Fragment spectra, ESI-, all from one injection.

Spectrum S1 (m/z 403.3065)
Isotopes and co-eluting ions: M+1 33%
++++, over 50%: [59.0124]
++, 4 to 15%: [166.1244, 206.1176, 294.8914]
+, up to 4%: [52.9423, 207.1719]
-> Best ion formula, uncertain: C22H43O6-. RT 158 s. Collision energy 32.5.

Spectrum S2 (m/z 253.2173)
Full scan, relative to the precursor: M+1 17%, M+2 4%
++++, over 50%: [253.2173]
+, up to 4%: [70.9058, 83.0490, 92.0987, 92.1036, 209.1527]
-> C16H29O2-; most likely C16H30O2 as [M-H]-. No structure assigned. RT 153 s. Collision energy 32.5.

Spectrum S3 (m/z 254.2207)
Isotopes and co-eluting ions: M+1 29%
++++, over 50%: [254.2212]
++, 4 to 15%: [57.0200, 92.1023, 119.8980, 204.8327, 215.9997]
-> Best ion formula, uncertain: C16H29O2-. What was isolated is the M+1 isotope of that ion. RT 154 s. Collision energy 32.5.

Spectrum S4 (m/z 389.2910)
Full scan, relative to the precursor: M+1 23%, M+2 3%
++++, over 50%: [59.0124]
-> Best ion formula, uncertain: C21H41O6-. A better scan would help confirm this. RT 157 s. Collision energy 32.5.

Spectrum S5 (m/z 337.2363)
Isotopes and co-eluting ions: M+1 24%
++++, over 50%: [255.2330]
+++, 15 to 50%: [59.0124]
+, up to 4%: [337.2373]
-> Best ion formula, uncertain: C18H34NaO4-. Another ion of the same compound would help confirm this. RT 155 s. Collision energy 32.5.
Peak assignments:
  255.2330 = C16H31O2- (loss of C2H3NaO2)
  337.2373 = C18H34NaO4- (precursor)

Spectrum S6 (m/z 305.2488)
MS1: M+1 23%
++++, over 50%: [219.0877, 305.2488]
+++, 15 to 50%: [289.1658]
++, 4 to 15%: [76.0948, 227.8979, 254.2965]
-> Composition C20H33O2-; not identified further. RT 155 s. Collision energy 32.5.

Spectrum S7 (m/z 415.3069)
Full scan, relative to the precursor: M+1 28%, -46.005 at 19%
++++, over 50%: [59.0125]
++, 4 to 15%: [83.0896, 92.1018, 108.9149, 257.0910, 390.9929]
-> Best ion formula, uncertain: C23H43O6-. RT 154 s. Collision energy 32.5.

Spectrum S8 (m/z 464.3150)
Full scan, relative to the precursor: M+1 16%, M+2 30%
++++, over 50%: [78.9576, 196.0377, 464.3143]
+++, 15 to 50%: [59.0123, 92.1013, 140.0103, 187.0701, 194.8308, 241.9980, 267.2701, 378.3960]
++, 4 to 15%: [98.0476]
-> Composition C23H47NO6P-; not identified further. A better scan would help confirm this. RT 153 s. Collision energy 32.5.

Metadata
Sample origin: Homo sapiens
MS platform: Thermo Q Exactive Orbitrap
This injection: strain: A375; material: melanoma cells; extract: methanol; method: negative ion mode, C18 reversed phase; chromatography: Reversed phase; Phenomenex Kinetex C18 (30 x 2.1mm,1.7 um)
Title: Ranolazine induced metabolic rewiring improves melanoma responses to targeted therapy and immunotherapy - lipidomics
